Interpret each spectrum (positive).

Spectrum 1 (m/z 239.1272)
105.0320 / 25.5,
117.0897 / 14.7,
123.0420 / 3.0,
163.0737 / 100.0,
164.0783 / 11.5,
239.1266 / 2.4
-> Ion formula probably C13H19O4+. A better scan would help confirm this. Retention 247 s.

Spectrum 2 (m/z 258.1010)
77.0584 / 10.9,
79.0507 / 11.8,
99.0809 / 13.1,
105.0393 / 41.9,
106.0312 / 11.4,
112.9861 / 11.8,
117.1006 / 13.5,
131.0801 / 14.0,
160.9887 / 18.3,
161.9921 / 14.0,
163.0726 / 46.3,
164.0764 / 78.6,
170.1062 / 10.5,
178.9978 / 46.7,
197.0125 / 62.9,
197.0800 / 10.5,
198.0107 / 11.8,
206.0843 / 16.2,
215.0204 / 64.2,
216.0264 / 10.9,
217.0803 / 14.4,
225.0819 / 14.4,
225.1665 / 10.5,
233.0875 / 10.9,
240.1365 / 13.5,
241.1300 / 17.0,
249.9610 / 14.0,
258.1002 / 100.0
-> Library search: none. No formula scored well. By mass alone: 99.0809 C6H11O+. Retention 245 s.

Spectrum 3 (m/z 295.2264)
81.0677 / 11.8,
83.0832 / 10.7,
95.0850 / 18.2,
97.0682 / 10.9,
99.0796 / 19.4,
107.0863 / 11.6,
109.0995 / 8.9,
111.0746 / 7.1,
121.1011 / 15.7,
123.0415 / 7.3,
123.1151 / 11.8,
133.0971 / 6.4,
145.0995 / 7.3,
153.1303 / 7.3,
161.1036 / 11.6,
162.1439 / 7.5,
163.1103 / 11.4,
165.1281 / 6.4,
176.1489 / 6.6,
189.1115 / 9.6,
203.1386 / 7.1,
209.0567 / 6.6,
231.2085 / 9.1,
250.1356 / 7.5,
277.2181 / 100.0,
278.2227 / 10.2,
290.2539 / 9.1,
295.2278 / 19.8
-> Ion formula C18H31O3+; adduct and structure open. Retention 250 s.

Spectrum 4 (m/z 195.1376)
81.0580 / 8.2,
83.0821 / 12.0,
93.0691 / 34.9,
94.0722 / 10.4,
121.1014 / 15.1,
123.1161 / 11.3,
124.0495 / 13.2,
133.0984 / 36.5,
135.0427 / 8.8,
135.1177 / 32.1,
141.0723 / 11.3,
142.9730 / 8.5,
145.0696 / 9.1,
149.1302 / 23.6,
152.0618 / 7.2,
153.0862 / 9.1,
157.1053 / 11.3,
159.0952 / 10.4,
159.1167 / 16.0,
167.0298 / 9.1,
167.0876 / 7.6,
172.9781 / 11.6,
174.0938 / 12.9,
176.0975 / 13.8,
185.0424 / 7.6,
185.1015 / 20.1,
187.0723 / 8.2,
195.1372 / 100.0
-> C12H19O2+; most likely C12H18O2 as [M+H]+. No structure assigned. Retention 249 s.

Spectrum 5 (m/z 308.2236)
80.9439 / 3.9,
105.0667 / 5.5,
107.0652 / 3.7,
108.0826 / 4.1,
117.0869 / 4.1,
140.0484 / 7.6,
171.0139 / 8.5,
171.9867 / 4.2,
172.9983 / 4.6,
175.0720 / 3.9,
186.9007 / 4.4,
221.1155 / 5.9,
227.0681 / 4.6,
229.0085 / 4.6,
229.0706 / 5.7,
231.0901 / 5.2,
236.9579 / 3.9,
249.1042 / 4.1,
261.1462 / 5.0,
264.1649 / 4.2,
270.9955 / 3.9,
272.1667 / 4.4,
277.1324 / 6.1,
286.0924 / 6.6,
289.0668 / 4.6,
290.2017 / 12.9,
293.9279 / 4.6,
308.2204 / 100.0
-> Ion formula probably C18H30NO3+. A better scan would help confirm this. Retention 227 s.

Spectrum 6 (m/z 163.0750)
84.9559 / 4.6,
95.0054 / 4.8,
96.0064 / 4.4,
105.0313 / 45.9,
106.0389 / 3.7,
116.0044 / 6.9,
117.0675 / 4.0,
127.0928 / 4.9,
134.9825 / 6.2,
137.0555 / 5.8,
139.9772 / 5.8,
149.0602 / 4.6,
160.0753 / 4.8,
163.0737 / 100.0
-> C10H11O2+; most likely C10H10O2 as [M+H]+. No structure assigned. Retention 238 s.

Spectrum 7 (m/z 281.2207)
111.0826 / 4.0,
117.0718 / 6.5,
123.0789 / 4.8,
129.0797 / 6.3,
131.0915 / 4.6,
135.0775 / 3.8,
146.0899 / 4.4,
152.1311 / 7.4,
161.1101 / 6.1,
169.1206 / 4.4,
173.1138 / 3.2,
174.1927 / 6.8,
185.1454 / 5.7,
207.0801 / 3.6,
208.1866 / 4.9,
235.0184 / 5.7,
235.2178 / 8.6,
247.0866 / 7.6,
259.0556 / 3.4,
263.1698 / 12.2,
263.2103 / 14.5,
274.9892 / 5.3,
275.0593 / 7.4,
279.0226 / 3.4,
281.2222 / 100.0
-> Ion formula probably C16H29N2O2+. A better scan would help confirm this. Retention 229 s.

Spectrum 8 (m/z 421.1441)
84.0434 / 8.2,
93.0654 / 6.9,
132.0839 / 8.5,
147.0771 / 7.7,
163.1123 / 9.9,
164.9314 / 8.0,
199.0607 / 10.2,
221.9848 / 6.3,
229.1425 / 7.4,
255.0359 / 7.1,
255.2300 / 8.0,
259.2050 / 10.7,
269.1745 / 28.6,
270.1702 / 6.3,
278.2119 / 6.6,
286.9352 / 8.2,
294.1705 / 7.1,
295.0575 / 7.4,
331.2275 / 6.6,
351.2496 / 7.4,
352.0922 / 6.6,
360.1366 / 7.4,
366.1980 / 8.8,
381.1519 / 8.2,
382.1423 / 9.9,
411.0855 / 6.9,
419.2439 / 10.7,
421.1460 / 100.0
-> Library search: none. No formula scored well. By mass alone: 163.1123 C11H15O+, 84.0434 C4H6NO+. Often a marker: 84.0434 (glutamate or glutamine fragment); isomers are possible. Retention 238 s.

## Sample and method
Source: Homo sapiens
MS platform: maXis impact HD
Study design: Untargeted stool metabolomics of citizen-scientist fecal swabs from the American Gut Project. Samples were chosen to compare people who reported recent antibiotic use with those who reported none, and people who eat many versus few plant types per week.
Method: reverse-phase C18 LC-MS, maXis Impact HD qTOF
Material: stool (fecal swab)
Extract: 90% ethanol-water
Title: American Gut Phase 1 - Metabolomics
